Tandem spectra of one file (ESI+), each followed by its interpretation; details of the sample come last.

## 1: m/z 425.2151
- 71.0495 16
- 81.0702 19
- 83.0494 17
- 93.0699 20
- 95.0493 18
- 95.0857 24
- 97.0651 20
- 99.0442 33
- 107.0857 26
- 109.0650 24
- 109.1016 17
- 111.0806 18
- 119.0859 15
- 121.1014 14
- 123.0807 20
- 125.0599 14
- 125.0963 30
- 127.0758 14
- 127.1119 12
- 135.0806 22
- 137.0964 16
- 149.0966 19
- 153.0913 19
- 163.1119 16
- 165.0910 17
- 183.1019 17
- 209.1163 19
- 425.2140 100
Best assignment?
Ion formula probably C20H34NaO8+. This ion alone may not settle the call. RT 3.0 min.
Annotated peaks: 425.2140 C20H34NaO8+ (precursor); 183.1019 C10H15O3+; 165.0910 C10H13O2+; 163.1119 C11H15O+; 153.0913 C9H13O2+; 149.0966 C10H13O+; 137.0964 C9H13O+; 135.0806 C9H11O+; 127.1119 C8H15O+; 127.0758 C7H11O2+; 125.0599 C7H9O2+; 119.0859 C9H11+; 111.0806 C7H11O+; 109.1016 C8H13+; 109.0650 C7H9O+; 107.0857 C8H11+; 99.0442 C5H7O2+; 97.0651 C6H9O+; 95.0857 C7H11+; 95.0493 C6H7O+; 93.0699 C7H9+; 83.0494 C5H7O+; 81.0702 C6H9+; 71.0495 C4H7O+

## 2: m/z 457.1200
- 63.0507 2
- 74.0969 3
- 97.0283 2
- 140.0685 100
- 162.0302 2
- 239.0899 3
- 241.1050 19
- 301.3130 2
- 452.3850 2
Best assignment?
Candidate ion formulas, none certain: C17H21N4O11+, score 0.25. RT 0.5 min.

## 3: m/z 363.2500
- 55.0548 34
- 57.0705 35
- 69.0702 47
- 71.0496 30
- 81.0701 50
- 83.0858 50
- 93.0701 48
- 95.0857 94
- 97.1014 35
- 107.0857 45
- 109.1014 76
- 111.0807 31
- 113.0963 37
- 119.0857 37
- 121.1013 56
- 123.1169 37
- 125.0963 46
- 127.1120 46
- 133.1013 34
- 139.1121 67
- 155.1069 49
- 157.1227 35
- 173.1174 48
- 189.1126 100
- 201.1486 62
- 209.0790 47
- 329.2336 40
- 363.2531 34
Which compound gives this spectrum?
Ion formula probably C20H36NaO4+. This ion alone may not settle the call. RT 3.6 min.
Annotated peaks: 363.2531 C20H36NaO4+ (precursor); 209.0790 C9H14NaO4+; 201.1486 C11H21O3+; 189.1126 C9H17O4+; 173.1174 C9H17O3+; 157.1227 C9H17O2+; 155.1069 C9H15O2+; 139.1121 C9H15O+; 133.1013 C10H13+; 127.1120 C8H15O+; 123.1169 C9H15+; 119.0857 C9H11+; 113.0963 C7H13O+; 111.0807 C7H11O+; 109.1014 C8H13+; 107.0857 C8H11+; 97.1014 C7H13+; 95.0857 C7H11+; 93.0701 C7H9+; 83.0858 C6H11+; 81.0701 C6H9+; 71.0496 C4H7O+; 69.0702 C5H9+; 57.0705 C4H9+; 55.0548 C4H7+

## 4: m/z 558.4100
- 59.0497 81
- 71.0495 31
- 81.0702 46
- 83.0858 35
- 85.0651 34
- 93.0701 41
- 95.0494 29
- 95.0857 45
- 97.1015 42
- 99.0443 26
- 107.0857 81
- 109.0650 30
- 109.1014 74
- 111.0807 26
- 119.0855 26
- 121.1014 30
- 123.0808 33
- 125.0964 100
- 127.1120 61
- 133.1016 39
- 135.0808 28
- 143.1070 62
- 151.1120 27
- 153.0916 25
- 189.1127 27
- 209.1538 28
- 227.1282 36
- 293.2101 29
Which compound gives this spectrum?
By mass alone: 133.1016 C10H13+, 119.0855 C9H11+, 109.1014 C8H13+, 107.0857 C8H11+, 97.1015 C7H13+, 95.0857 C7H11+, 93.0701 C7H9+, 83.0858 C6H11+, 81.0702 C6H9+, 59.0497 C3H7O+. RT 3.8 min.

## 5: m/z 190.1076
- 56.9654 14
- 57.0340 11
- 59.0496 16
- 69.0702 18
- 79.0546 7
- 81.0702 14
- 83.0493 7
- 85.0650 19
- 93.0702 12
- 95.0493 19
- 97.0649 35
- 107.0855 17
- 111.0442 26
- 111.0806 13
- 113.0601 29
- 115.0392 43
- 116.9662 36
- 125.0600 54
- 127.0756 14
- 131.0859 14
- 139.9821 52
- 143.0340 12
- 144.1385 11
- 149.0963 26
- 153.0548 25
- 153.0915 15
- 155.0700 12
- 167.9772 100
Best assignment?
Ion C8H16NO4+, likely [M+NH4]+ of C8H12O4; structure open. RT 0.7 min.
Annotated peaks: 155.0700 C8H11O3+ (loss of H2O + NH3); 127.0756 C7H11O2+ (loss of CH5NO2); 125.0600 C7H9O2+ (loss of CH7NO2); 115.0392 C5H7O3+ (loss of C3H9NO); 113.0601 C6H9O2+ (loss of C2H7NO2); 111.0806 C7H11O+ (loss of CH5NO3); 111.0442 C6H7O2+ (loss of C2H9NO2); 97.0649 C6H9O+ (loss of C2H7NO3); 95.0493 C6H7O+ (loss of C2H9NO3); 93.0702 C7H9+ (loss of CH7NO4); 85.0650 C5H9O+; 83.0493 C5H7O+; 81.0702 C6H9+; 79.0546 C6H7+; 69.0702 C5H9+; 59.0496 C3H7O+; 57.0340 C3H5O+

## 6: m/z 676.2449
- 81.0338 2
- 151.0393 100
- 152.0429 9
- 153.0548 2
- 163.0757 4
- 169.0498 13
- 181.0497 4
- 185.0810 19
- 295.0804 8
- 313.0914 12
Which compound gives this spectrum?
Ion C29H42NO17+, likely [M+NH4]+ of C29H38O17; structure open. RT 2.0 min.
Annotated peaks: 313.0914 C14H17O8+; 295.0804 C14H15O7+; 185.0810 C9H13O4+; 181.0497 C9H9O4+; 169.0498 C8H9O4+; 151.0393 C8H7O3+

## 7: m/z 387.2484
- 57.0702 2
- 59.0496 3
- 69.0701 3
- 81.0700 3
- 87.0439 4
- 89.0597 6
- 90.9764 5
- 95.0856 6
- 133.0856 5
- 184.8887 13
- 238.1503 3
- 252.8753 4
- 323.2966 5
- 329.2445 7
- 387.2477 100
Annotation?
By mass alone: 95.0856 C7H11+, 89.0597 C4H9O2+, 87.0439 C4H7O2+, 81.0700 C6H9+, 69.0701 C5H9+, 59.0496 C3H7O+, 57.0702 C4H9+. Commonly read as 89.0597 (polyethylene glycol unit), though other structures fit. RT 5.5 min.

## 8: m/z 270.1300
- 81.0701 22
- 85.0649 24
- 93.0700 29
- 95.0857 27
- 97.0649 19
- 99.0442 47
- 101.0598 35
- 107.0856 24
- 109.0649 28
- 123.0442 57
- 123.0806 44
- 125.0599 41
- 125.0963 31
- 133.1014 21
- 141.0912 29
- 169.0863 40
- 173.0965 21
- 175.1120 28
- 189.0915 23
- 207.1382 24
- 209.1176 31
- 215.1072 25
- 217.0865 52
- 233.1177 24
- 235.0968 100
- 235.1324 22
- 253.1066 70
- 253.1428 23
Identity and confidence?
Ion formula probably C11H21NNaO5+. This ion alone may not settle the call. RT 2.2 min.
Annotated peaks: 253.1066 C11H18NaO5+ (loss of NH3); 169.0863 C9H13O3+; 141.0912 C8H13O2+; 133.1014 C10H13+; 125.0599 C7H9O2+; 123.0442 C7H7O2+; 109.0649 C7H9O+; 107.0856 C8H11+; 101.0598 C5H9O2+; 99.0442 C5H7O2+; 97.0649 C6H9O+; 95.0857 C7H11+; 93.0700 C7H9+; 85.0649 C5H9O+; 81.0701 C6H9+

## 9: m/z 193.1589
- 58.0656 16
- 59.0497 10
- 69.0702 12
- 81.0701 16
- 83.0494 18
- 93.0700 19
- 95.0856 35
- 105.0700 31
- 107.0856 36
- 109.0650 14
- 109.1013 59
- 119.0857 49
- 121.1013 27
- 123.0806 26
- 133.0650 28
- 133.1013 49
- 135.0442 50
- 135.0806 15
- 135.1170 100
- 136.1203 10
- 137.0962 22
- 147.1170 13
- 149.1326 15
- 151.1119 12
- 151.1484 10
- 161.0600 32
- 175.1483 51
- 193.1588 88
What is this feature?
Ion C13H21O+, likely [M+H]+ of C13H20O; structure open. RT 2.2 min.
Annotated peaks: 193.1588 C13H21O+ (precursor); 175.1483 C13H19+ (loss of H2O); 151.1484 C11H19+ (loss of C2H2O); 151.1119 C10H15O+ (loss of C3H6); 149.1326 C11H17+ (loss of C2H4O); 147.1170 C11H15+ (loss of C2H6O); 137.0962 C9H13O+ (loss of C4H8); 135.1170 C10H15+ (loss of C3H6O); 135.0806 C9H11O+ (loss of C4H10); 133.1013 C10H13+ (loss of C3H8O); 119.0857 C9H11+ (loss of C4H10O); 109.1013 C8H13+ (loss of C5H8O); 109.0650 C7H9O+ (loss of C6H12); 107.0856 C8H11+ (loss of C5H10O); 105.0700 C8H9+ (loss of C5H12O); 95.0856 C7H11+ (loss of C6H10O); 93.0700 C7H9+; 83.0494 C5H7O+; 81.0701 C6H9+; 69.0702 C5H9+; 59.0497 C3H7O+
Candidates for C13H20O [M+H]+, with the chance of each: Ionone, CC(=O)C=CC1C(C)=CCCC1(C)C (0.25); pseudoionone, CC(=O)C=CC=C(C)CCC=C(C)C (0.10); CC=CC=C1C2(C)CCC(O2)C1(C)C (0.04); 4-(3,5,5-trimethylcyclohex-2-en-1-yl)but-3-en-2-one, CC(=O)C=CC1C=C(C)CC(C)(C)C1 (0.04); other (0.57)

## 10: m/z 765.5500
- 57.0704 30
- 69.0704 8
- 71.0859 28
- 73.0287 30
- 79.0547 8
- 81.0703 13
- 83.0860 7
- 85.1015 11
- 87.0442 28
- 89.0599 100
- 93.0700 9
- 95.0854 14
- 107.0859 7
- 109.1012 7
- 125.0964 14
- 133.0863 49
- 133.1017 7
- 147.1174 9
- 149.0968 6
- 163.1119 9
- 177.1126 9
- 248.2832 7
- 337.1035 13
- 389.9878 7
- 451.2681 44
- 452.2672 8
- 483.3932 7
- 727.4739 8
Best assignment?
By mass alone: 149.0968 C10H13O+, 147.1174 C11H15+, 133.1017 C10H13+, 109.1012 C8H13+, 107.0859 C8H11+, 95.0854 C7H11+, 93.0700 C7H9+, 89.0599 C4H9O2+, 87.0442 C4H7O2+, 85.1015 C6H13+, 83.0860 C6H11+, 81.0703 C6H9+, 79.0547 C6H7+, 73.0287 C3H5O2+, 71.0859 C5H11+, 69.0704 C5H9+, 57.0704 C4H9+. Commonly read as 89.0599 (polyethylene glycol unit), though other structures fit. RT 4.8 min.

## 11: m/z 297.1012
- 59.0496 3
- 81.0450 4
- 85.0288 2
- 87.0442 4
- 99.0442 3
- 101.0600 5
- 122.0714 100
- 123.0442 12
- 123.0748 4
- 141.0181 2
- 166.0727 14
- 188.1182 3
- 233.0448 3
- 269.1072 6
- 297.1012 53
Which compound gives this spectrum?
Candidate ion formulas, none certain: C12H17N4O3S+, score 0.08. RT 0.4 min.

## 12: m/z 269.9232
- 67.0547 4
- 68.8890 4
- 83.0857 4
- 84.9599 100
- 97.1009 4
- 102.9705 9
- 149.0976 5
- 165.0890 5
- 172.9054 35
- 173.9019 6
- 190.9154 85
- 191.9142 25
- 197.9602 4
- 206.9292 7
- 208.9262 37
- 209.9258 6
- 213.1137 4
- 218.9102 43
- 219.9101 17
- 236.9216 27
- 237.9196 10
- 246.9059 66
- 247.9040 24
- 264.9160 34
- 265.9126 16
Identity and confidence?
Reads as inorganic or metal-containing ion. RT 7.8 min.

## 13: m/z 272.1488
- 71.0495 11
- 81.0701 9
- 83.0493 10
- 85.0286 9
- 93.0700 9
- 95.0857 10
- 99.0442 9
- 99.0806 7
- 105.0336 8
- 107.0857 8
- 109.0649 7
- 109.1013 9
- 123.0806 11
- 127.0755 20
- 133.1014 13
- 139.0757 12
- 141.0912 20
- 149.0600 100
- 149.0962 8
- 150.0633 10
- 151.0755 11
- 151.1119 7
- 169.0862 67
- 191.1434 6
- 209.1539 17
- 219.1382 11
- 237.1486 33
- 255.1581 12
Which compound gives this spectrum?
[M+NH4]+ of C13H18O5; best candidate, uncertain: 2-[2-(2-hydroxyethoxy)ethoxy]ethyl benzoate, O=C(OCCOCCOCCO)c1ccccc1. RT 2.5 min.
Annotated peaks: 169.0862 C9H13O3+; 151.1119 C10H15O+; 151.0755 C9H11O2+; 149.0962 C10H13O+; 149.0600 C9H9O2+; 141.0912 C8H13O2+; 139.0757 C8H11O2+; 133.1014 C10H13+; 127.0755 C7H11O2+; 109.1013 C8H13+; 109.0649 C7H9O+; 107.0857 C8H11+; 105.0336 C7H5O+; 99.0806 C6H11O+; 99.0442 C5H7O2+; 95.0857 C7H11+; 93.0700 C7H9+; 85.0286 C4H5O2+; 83.0493 C5H7O+; 81.0701 C6H9+; 71.0495 C4H7O+
Candidates for C13H18O5 [M+NH4]+, with the chance of each: 2-[2-(2-hydroxyethoxy)ethoxy]ethyl benzoate, O=C(OCCOCCOCCO)c1ccccc1 (0.56); other (0.44)

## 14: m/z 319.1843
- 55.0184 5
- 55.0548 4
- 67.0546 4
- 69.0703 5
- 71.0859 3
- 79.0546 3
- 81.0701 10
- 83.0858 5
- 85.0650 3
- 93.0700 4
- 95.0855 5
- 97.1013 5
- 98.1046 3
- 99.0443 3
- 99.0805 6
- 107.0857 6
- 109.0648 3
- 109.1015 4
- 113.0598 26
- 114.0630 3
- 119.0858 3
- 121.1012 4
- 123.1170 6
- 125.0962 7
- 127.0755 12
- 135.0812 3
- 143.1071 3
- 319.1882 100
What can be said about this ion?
By mass alone: 135.0812 C9H11O+, 123.1170 C9H15+, 119.0858 C9H11+, 109.1015 C8H13+, 107.0857 C8H11+, 97.1013 C7H13+, 95.0855 C7H11+, 93.0700 C7H9+, 83.0858 C6H11+, 81.0701 C6H9+, 79.0546 C6H7+, 71.0859 C5H11+, 69.0703 C5H9+, 67.0546 C5H7+, 55.0548 C4H7+, 55.0184 C3H3O+. Candidate ion formulas, none certain: C19H28O2P+, score 0.64. If right, neutral C19H27O2P, [M+H]+. RT 3.5 min.

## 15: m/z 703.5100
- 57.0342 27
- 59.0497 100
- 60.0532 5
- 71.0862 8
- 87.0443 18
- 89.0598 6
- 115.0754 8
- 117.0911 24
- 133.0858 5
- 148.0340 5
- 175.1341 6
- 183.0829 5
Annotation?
By mass alone: 89.0598 C4H9O2+, 87.0443 C4H7O2+, 71.0862 C5H11+, 59.0497 C3H7O+, 57.0342 C3H5O+. RT 5.8 min.

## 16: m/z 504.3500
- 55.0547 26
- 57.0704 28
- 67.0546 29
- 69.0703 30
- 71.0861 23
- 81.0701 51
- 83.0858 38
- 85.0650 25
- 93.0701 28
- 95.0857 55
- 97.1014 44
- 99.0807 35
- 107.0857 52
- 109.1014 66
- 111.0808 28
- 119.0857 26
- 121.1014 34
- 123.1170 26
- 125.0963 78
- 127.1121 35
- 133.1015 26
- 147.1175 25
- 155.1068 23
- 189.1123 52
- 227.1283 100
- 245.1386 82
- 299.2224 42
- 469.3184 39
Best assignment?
Ion formula probably C26H50NO8+. RT 4.1 min.
Annotated peaks: 469.3184 C26H45O7+ (loss of H2O + NH3); 299.2224 C17H31O4+; 245.1386 C12H21O5+; 227.1283 C12H19O4+; 189.1123 C9H17O4+; 155.1068 C9H15O2+; 147.1175 C11H15+; 133.1015 C10H13+; 127.1121 C8H15O+; 123.1170 C9H15+; 119.0857 C9H11+; 111.0808 C7H11O+; 109.1014 C8H13+; 107.0857 C8H11+; 99.0807 C6H11O+; 97.1014 C7H13+; 95.0857 C7H11+; 93.0701 C7H9+; 85.0650 C5H9O+; 83.0858 C6H11+; 81.0701 C6H9+; 71.0861 C5H11+; 69.0703 C5H9+; 67.0546 C5H7+; 57.0704 C4H9+; 55.0547 C4H7+

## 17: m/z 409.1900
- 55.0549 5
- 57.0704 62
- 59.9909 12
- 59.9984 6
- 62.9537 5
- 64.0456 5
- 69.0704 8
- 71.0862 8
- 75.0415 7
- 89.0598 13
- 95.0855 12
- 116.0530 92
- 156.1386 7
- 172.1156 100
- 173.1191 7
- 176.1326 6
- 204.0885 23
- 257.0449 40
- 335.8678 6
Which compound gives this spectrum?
By mass alone: 95.0855 C7H11+, 89.0598 C4H9O2+, 71.0862 C5H11+, 69.0704 C5H9+, 57.0704 C4H9+, 55.0549 C4H7+. RT 5.9 min.

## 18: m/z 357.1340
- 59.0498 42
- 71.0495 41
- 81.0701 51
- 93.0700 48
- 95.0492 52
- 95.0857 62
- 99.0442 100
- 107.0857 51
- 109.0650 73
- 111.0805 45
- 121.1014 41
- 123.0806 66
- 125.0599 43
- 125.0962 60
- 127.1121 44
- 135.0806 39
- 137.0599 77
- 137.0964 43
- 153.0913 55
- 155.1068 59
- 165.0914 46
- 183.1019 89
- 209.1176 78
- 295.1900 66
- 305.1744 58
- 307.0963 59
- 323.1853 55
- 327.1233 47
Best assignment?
Ion C20H21O6+, likely [M+H]+ of C20H20O6; structure open. This scan alone may not settle the call. RT 2.7 min.
Annotated peaks: 327.1233 C19H19O5+ (loss of CH2O); 307.0963 C19H15O4+ (loss of CH6O2); 209.1176 C12H17O3+; 183.1019 C10H15O3+; 165.0914 C10H13O2+; 155.1068 C9H15O2+; 153.0913 C9H13O2+; 137.0964 C9H13O+; 137.0599 C8H9O2+; 135.0806 C9H11O+; 127.1121 C8H15O+; 125.0599 C7H9O2+; 111.0805 C7H11O+; 109.0650 C7H9O+; 107.0857 C8H11+; 99.0442 C5H7O2+; 95.0857 C7H11+; 95.0492 C6H7O+; 93.0700 C7H9+; 81.0701 C6H9+; 71.0495 C4H7O+; 59.0498 C3H7O+
Candidates for C20H20O6 [M+H]+, with the chance of each: Balanophonin, COc1cc(C2Oc3c(OC)cc(C=CC=O)cc3C2CO)ccc1O (0.23); other (0.77)

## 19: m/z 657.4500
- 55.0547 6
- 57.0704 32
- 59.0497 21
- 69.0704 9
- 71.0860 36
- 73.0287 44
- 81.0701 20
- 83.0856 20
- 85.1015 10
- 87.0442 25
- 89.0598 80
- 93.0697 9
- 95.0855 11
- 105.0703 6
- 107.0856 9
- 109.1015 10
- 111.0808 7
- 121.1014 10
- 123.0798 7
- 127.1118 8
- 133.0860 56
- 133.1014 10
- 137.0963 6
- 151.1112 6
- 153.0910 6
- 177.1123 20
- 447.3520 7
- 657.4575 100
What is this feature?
By mass alone: 133.1014 C10H13+, 109.1015 C8H13+, 107.0856 C8H11+, 105.0703 C8H9+, 95.0855 C7H11+, 93.0697 C7H9+, 89.0598 C4H9O2+, 87.0442 C4H7O2+, 85.1015 C6H13+, 83.0856 C6H11+, 81.0701 C6H9+, 73.0287 C3H5O2+, 71.0860 C5H11+, 69.0704 C5H9+, 59.0497 C3H7O+, 57.0704 C4H9+, 55.0547 C4H7+. Commonly read as 89.0598 (polyethylene glycol unit), though other structures fit. Candidate ion formulas, none certain: C36H66O8P+, score 0.37. RT 5.2 min.

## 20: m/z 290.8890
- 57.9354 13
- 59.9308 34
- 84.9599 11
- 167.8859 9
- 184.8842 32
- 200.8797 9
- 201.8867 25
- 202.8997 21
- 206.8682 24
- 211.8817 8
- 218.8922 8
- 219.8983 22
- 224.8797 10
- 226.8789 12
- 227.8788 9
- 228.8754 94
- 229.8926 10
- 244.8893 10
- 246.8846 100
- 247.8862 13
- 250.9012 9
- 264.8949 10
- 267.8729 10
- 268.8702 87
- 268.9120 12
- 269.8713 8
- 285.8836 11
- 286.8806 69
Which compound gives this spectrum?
Reads as inorganic or metal-containing ion. RT 7.8 min.

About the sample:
Sample origin: Homo sapiens
MS platform: Q Exactive
Run details: time: day 3; extract: ethanol-water (9:1); method: C18 reverse phase, positive ESI, Q Exactive; material: arm skin swab
Keywords: SEED, untargeted metabolomics, fecal
